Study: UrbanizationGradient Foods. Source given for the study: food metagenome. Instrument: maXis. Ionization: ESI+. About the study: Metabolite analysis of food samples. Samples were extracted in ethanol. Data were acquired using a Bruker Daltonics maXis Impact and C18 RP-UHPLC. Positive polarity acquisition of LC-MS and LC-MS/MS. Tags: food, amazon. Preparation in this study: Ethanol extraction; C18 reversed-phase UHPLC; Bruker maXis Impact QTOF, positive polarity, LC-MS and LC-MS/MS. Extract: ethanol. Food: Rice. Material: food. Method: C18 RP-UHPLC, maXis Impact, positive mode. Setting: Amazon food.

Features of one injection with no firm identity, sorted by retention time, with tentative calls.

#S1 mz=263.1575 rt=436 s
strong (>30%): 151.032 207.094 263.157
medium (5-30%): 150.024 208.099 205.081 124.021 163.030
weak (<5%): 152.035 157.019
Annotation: Tentatively N,N-dibutyl-1,3-benzothiazol-2-amine, CCCCN(CCCC)c1nc2ccccc2s1 (C15H22N2S, [M+H]+).
Fragment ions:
- 263.157 C15H23N2S+ (precursor)
- 207.094 C11H15N2S+
- 151.032 C7H7N2S+
- 124.021 C6H6NS+
Chance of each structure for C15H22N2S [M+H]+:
- 0.52 N,N-dibutyl-1,3-benzothiazol-2-amine, CCCCN(CCCC)c1nc2ccccc2s1
- 0.04 N,N-bis(2-methylpropyl)-1,3-benzothiazol-2-amine, CC(C)CN(CC(C)C)c1nc2ccccc2s1
- 0.44 none of these

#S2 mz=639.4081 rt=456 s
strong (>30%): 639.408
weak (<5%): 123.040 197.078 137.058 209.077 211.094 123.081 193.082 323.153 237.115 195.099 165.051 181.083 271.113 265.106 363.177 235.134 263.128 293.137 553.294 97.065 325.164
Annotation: Best ion formula, uncertain: C33H60NaO10+. This ion alone may not settle the call.
Fragment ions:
- 639.408 C33H60NaO10+ (precursor)
- 363.177 C18H28NaO6+
- 325.164 C17H25O6+
- 293.137 C16H21O5+
- 265.106 C14H17O5+
- 263.128 C15H19O4+
- 211.094 C9H16NaO4+
- 195.099 C9H16NaO3+
- 97.065 C6H9O+

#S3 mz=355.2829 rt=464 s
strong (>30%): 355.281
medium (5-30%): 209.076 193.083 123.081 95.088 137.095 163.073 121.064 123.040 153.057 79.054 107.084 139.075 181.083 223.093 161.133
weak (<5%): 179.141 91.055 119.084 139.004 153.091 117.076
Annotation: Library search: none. Formula: undetermined. Fragments with one fitting formula: 153.091 C9H13O2+, 79.054 C6H7+.

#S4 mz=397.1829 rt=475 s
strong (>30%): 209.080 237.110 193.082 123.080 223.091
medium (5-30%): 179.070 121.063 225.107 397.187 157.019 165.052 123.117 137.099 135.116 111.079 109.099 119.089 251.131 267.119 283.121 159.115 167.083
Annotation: C18H30NaO8+; most likely C18H30O8 as [M+Na]+. No structure assigned. A better scan would help confirm this.
Fragment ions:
- 267.119 C12H20NaO5+
- 179.070 C10H11O3+
- 165.052 C7H10NaO3+
- 135.116 C10H15+
- 123.117 C9H15+
- 121.063 C6H10NaO+
- 111.079 C5H12NaO+

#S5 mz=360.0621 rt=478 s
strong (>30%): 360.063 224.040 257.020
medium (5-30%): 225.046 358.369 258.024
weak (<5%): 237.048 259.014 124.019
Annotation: Best ion formula, uncertain: C20H14N3S2+.
Fragment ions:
- 360.063 C20H14N3S2+ (precursor)
- 257.020 C13H9N2S2+
- 237.048 C14H9N2S+
- 224.040 C13H8N2S+•

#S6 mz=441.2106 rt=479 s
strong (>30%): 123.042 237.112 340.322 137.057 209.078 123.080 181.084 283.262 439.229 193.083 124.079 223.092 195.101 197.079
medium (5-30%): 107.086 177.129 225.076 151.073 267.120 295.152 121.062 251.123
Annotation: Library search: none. Formula: undetermined. Mass differences fit C6H10O4 to 295.152.

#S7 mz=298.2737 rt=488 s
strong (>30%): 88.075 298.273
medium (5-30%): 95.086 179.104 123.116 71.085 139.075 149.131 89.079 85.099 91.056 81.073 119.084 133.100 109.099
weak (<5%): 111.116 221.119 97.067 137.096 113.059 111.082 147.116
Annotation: C18H36NO2+; most likely C18H35NO2 as [M+H]+. No structure assigned. A better scan would help confirm this.
Fragment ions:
- 298.273 C18H36NO2+ (precursor)
- 149.131 C11H17+
- 147.116 C11H15+
- 139.075 C8H11O2+
- 137.096 C9H13O+
- 133.100 C10H13+
- 123.116 C9H15+
- 119.084 C9H11+
- 113.059 C6H9O2+
- 95.086 C7H11+
- 88.075 C4H10NO+
- 71.085 C5H11+
Chance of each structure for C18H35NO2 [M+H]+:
- 0.11 1-morpholin-4-yltetradecan-1-one, CCCCCCCCCCCCCC(=O)N1CCOCC1
- 0.03 N-acetylhexadecanamide, CCCCCCCCCCCCCCCC(=O)NC(C)=O
- 0.86 none of these

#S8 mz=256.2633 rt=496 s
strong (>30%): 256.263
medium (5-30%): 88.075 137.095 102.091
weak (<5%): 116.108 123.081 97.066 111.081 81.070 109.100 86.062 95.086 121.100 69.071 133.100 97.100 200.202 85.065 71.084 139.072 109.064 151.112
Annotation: C16H34NO+; most likely C16H33NO as [M+H]+. No structure assigned.

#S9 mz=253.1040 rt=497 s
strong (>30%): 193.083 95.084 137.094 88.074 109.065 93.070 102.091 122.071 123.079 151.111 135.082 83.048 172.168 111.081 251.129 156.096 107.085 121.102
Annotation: Best ion formula, uncertain: C11H18NaO5+. A better scan would help confirm this.
Fragment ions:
- 151.111 C10H15O+
- 137.094 C7H14NaO+
- 111.081 C7H11O+
- 109.065 C7H9O+
- 107.085 C8H11+
- 93.070 C7H9+
- 83.048 C5H7O+

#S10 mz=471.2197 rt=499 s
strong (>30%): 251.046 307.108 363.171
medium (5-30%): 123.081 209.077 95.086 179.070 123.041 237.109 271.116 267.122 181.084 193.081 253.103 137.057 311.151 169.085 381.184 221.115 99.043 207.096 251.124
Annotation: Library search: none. Formula: undetermined. Fragments with one fitting formula: 95.086 C7H11+.

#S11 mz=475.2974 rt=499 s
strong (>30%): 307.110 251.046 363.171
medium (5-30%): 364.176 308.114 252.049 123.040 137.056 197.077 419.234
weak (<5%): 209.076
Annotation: C28H44O4P+; most likely C28H43O4P as [M+H]+. No structure assigned. Likely class: Organic phosphoric acids and derivatives.
Fragment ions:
- 419.234 C24H36O4P+
- 363.171 C20H28O4P+
- 307.110 C16H20O4P+
- 251.046 C12H12O4P+
Chance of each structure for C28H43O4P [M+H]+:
- 0.30 bis(2,4-ditert-butylphenyl) hydrogen phosphate, CC(C)(C)c1ccc(OP(=O)(O)Oc2ccc(C(C)(C)C)cc2C(C)(C)C)c(C(C)(C)C)c1
- 0.07 bis(2,6-ditert-butylphenyl) hydrogen phosphate, CC(C)(C)c1cccc(C(C)(C)C)c1OP(=O)(O)Oc1c(C(C)(C)C)cccc1C(C)(C)C
- 0.04 CC(C)(C)CC(C)(C)c1ccc(OP(=O)(O)Oc2ccc(C(C)(C)CC(C)(C)C)cc2)cc1
- 0.03 bis(3,5-ditert-butylphenyl) hydrogen phosphate, CC(C)(C)c1cc(OP(=O)(O)Oc2cc(C(C)(C)C)cc(C(C)(C)C)c2)cc(C(C)(C)C)c1
- 0.56 none of these

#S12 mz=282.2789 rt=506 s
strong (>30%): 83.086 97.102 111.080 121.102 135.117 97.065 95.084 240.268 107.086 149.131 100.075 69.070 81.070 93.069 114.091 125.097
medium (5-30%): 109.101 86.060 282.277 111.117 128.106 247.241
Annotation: C18H36NO+; most likely C18H35NO as [M+H]+. No structure assigned. Likely class: Fatty Acyls.
Fragment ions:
- 282.277 C18H36NO+ (precursor)
- 247.241 C18H31+
- 240.268 C16H34N+
- 135.117 C10H15+
- 128.106 C7H14NO+
- 121.102 C9H13+
- 114.091 C6H12NO+
- 111.117 C8H15+
- 111.080 C7H11O+
- 109.101 C8H13+
- 107.086 C8H11+
- 100.075 C5H10NO+
- 97.102 C7H13+
- 97.065 C6H9O+
- 93.069 C7H9+
- 86.060 C4H8NO+
- 83.086 C6H11+
- 81.070 C6H9+
- 69.070 C5H9+

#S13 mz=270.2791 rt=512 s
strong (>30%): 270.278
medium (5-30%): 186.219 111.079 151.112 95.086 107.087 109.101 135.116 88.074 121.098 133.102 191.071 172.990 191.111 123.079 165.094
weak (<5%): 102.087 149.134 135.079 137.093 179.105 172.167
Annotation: Best ion formula, uncertain: C17H36NO+. A better scan would help confirm this.

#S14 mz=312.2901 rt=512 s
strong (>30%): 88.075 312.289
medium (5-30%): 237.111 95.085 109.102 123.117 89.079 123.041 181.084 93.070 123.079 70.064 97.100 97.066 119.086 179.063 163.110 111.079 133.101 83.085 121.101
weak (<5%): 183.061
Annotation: Ion formula C19H38NO2+; adduct and structure open. A better scan would help confirm this.
Fragment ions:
- 312.289 C19H38NO2+ (precursor)
- 133.101 C10H13+
- 123.117 C9H15+
- 121.101 C9H13+
- 109.102 C8H13+
- 97.100 C7H13+
- 95.085 C7H11+
- 93.070 C7H9+
- 88.075 C4H10NO+
- 83.085 C6H11+
- 70.064 C4H8N+

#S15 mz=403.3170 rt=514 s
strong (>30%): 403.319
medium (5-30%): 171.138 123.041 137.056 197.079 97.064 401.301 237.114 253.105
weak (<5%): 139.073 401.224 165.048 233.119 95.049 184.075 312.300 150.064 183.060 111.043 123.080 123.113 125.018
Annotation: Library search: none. Formula: undetermined. Fragments with one fitting formula: 171.138 C10H19O2+, 95.049 C6H7O+.
